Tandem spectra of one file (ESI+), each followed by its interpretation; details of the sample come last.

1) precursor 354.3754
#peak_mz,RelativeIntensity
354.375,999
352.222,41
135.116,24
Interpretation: The ion is C23H48NO+. This scan alone may not settle the call. RT = 10.1 min

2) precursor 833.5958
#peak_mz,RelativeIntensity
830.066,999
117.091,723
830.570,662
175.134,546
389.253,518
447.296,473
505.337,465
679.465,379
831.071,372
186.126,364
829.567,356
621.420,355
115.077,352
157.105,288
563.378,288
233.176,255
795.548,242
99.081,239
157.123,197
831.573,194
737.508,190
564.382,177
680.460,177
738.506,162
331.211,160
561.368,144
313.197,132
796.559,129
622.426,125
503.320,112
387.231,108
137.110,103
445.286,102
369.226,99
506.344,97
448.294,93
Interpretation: By mass alone: 137.110 C8H13N2+. RT = 10.1 min

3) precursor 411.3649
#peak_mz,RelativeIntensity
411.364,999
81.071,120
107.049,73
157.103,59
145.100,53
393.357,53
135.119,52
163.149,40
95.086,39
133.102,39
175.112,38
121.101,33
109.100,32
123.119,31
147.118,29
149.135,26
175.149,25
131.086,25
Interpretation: Losses from the precursor: H2O to 393.357. The ion is C29H47O+. Likely class: Steroids and steroid derivatives. This scan alone may not settle the call. Confidence 0.96. RT = 10.2 min.
Possible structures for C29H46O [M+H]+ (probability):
  Stigmasta-3,5-dien-7-one, CCC(CCC(C)C1CCC2C3C(=O)C=C4C=CCCC4(C)C3CCC12C)C(C)C: 33%
  CCC(CCC(C)C1CCC2C3=CC=C4CC(O)C=CC4(C)C3CCC21C)C(C)C: 10%
  CCC(CCC(C)C1CCC2C3CC(=O)C4=CC=CCC4(C)C3CCC12C)C(C)C: 4%
  C=C1CCC(O)CC1=CC=C1CCCC2(C)C1CCC2C(C)C=CC(CC)C(C)C: 3%
  none of these: 50%

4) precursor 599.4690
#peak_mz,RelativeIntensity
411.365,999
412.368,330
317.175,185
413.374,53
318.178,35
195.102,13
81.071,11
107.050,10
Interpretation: Main product ions: 411.365 C29H47O+, 317.175 C19H25O4+. Ion C38H63O5+, likely [M+H]+ of C38H62O5; structure open. Confidence 0.74. RT = 10.2 min.
Possible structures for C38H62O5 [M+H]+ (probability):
  CCC(CCC(C)C1CCC2C3C(=O)C=C4CC(OC(=O)CCCCCCCC(=O)O)CCC4(C)C3CCC12C)C(C)C (in silico): 15%
  none of these: 85%

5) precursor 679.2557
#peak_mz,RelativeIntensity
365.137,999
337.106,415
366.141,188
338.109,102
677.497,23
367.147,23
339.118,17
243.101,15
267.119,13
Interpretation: Candidate ion formulas, none certain: C33H43O15+ (95% of fragment height). RT = 10.2 min

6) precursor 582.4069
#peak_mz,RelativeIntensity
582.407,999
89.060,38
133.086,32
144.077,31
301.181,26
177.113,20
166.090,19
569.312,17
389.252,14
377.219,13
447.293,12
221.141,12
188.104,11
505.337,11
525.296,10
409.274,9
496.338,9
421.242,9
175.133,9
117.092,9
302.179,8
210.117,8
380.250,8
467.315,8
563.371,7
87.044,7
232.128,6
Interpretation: By mass alone: 89.060 C4H9O2+, 87.044 C4H7O2+. Often a marker: 89.060 (polyethylene glycol unit); isomers are possible. RT = 10.3 min

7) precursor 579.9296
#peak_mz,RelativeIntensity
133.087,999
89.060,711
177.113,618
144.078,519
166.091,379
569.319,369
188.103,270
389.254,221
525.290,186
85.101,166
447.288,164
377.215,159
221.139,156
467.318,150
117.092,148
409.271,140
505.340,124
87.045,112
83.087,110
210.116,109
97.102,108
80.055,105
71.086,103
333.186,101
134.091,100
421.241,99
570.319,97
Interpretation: By mass alone: 97.102 C7H13+, 89.060 C4H9O2+, 87.045 C4H7O2+, 85.101 C6H13+, 83.087 C6H11+, 71.086 C5H11+. Often a marker: 89.060 (polyethylene glycol unit); isomers are possible. RT = 10.3 min

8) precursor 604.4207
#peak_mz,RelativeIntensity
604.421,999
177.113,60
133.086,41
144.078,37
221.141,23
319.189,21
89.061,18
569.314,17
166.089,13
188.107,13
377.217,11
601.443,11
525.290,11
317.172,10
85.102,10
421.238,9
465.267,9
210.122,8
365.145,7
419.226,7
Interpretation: By mass alone: 89.061 C4H9O2+, 85.102 C6H13+. Often a marker: 89.061 (polyethylene glycol unit); isomers are possible. RT = 10.3 min

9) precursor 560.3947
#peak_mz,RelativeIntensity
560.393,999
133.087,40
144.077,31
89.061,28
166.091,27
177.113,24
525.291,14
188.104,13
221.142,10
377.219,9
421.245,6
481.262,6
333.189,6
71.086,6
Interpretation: By mass alone: 89.061 C4H9O2+, 71.086 C5H11+. Often a marker: 89.061 (polyethylene glycol unit); isomers are possible. RT = 10.4 min

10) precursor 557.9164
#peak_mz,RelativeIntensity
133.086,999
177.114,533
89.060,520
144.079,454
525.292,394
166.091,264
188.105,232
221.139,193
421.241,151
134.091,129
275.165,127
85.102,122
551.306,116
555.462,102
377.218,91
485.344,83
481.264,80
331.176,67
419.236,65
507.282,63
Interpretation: By mass alone: 89.060 C4H9O2+, 85.102 C6H13+. Often a marker: 89.060 (polyethylene glycol unit); isomers are possible. RT = 10.4 min

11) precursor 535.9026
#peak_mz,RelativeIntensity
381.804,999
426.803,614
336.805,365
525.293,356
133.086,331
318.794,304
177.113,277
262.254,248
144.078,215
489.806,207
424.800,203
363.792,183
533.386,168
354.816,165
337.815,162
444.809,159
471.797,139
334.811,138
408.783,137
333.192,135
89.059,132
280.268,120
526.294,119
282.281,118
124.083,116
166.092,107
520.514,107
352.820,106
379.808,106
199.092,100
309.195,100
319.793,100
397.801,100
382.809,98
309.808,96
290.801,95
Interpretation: Reads as inorganic or metal-containing ion. Confidence 0.80. RT = 10.4 min

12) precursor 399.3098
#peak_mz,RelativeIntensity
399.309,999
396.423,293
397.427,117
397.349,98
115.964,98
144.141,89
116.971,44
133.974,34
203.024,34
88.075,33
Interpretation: By mass alone: 144.141 C8H18NO+, 88.075 C4H10NO+. RT = 10.4 min

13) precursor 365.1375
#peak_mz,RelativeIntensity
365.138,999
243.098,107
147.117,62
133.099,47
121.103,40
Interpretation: Fragment formulas: 243.098 C13H16NaO3+, 121.103 C9H13+. Best ion formula, uncertain: C20H22NaO5+. Confidence 0.58. RT = 10.5 min

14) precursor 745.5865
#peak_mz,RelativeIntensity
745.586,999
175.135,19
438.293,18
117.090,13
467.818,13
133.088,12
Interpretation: Best ion formula, uncertain: C40H82NaO10+. This ion alone may not settle the call. Confidence 0.65. RT = 10.5 min

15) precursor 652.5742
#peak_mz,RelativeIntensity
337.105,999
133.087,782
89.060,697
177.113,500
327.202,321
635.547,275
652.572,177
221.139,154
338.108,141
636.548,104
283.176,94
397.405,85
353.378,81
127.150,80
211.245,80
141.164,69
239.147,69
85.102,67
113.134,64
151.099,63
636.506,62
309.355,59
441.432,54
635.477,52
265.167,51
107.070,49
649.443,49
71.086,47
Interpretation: Losses from the precursor: NH3 to 635.547. Peaks explained: 635.547 C36H75O8+, 327.202 C14H31O8+, 283.176 C12H27O7+. Ion C36H78NO8+, likely [M+NH4]+ of C36H74O8; structure open. Likely class: Organooxygen compounds. Confidence 0.97. RT = 10.6 min.
Possible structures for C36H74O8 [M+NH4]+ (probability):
  CCCCCCCCCCCCCCCCCCCCCCOCCOCCOCCOCCOCCOCCOCCO (in silico): 11%
  none of these: 89%

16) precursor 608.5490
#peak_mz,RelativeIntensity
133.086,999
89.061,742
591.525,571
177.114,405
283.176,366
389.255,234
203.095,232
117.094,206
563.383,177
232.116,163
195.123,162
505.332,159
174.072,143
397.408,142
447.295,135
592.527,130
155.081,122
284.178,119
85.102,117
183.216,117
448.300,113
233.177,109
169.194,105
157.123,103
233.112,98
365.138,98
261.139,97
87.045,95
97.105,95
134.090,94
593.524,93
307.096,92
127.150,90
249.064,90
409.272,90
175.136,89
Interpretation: Losses from the precursor: NH3 to 591.525. Best ion formula, uncertain: C34H74NO7+. Confidence 0.56. RT = 10.6 min.
Possible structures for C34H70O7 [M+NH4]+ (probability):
  CCCCCCCCCCCCCCCCCCCCCCOCCOCCOCCOCCOCCOCCO (in silico): 15%
  none of these: 85%

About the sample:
Organism or sample type: Homo sapiens
MS platform: maXis
Preparation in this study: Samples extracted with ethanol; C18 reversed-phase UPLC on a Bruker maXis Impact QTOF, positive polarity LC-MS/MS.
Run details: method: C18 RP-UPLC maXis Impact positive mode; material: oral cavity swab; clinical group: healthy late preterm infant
